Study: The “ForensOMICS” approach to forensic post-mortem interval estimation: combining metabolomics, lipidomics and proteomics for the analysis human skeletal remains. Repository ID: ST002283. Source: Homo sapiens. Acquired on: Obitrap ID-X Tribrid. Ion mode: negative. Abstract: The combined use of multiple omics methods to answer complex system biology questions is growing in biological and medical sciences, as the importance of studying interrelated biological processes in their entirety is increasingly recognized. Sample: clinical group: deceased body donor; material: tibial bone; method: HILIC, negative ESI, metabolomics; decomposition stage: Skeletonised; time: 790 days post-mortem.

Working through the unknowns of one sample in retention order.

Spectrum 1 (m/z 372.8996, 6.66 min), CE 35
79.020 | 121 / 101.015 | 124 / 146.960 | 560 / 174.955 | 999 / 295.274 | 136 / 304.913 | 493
Likely inorganic or metal-containing ion. (p = 0.80)

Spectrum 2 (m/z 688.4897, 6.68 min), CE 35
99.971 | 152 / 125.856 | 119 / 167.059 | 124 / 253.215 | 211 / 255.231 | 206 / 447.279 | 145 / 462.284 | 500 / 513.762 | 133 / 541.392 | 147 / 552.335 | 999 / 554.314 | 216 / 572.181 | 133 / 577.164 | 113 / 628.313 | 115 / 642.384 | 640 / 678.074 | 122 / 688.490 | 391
Composition C37H71NO8P-; not identified further. A better scan would help confirm this. Much of the strong signal is not assigned to this ion. The spectrum may be mixed.

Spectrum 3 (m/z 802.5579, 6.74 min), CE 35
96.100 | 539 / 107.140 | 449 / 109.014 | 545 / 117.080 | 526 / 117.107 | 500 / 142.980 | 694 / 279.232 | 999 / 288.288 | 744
A weak lead: PC 34:2, C42H80NO8P, [M+HCOO]-. (p = 0.65).
Peak assignments: m/z 109.014 C2H5O5-; m/z 279.232 C18H31O2-; m/z 288.288 C17H38NO2-

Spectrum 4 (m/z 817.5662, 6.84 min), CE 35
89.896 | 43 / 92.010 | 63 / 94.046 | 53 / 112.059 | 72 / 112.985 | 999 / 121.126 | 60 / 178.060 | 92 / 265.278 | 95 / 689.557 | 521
Ion formula probably C41H83N2NaO10P-. Another ion of the same compound would help confirm this. (p = 0.90).
Peak assignments: m/z 112.985 C2H2NaO4-; m/z 178.060 C4H14NNaO3P-

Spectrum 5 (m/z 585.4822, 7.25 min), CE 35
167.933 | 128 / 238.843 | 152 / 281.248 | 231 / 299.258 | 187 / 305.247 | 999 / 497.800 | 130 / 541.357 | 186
Tentative formulas, best first: C38H65O4- (score 0.19, explains 55%). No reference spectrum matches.

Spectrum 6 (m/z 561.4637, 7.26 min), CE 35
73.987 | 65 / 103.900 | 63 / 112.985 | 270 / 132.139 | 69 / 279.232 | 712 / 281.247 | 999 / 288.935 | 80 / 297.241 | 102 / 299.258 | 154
Tentative formulas, best first: C34H61N2O4- (score 0.83, explains 74%). The first would be C34H62N2O4 as [M-H]-. Assuming C34H61N2O4-: main product ions: 299.258 C18H35O3-, 297.241 C18H33O3-, 281.247 C18H33O2-, 279.232 C18H31O2-, 132.139 C7H18NO-, 73.987 CNO3-. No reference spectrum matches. The spectrum may be mixed.

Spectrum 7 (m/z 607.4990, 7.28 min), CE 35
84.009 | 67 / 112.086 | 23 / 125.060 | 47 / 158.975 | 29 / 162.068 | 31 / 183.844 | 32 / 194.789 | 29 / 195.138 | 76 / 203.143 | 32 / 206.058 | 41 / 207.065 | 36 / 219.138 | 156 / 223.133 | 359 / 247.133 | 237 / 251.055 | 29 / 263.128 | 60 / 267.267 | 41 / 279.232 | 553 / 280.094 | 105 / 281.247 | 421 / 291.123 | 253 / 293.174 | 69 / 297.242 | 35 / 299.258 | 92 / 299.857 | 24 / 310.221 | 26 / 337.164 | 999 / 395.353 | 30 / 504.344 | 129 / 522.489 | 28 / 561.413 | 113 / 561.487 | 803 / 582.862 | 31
Composition C37H67O6-; not identified further. A better scan would help confirm this. (p = 0.96) The spectrum may be mixed.
Peak assignments: m/z 125.060 C7H9O2-; m/z 195.138 C12H19O2-; m/z 219.138 C14H19O2-; m/z 223.133 C13H19O3-; m/z 247.133 C15H19O3-; m/z 263.128 C15H19O4-; m/z 267.267 C18H35O-; m/z 279.232 C18H31O2-; m/z 281.247 C18H33O2-; m/z 293.174 C17H25O4-; m/z 299.258 C18H35O3-; m/z 561.487 C36H65O4-

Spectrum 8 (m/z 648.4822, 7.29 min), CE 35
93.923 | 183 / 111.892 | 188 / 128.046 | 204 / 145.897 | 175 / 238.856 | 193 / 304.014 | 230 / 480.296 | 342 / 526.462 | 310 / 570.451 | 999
Tentative formulas, best first: C38H66NO7- (score 0.45, explains 64%). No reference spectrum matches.
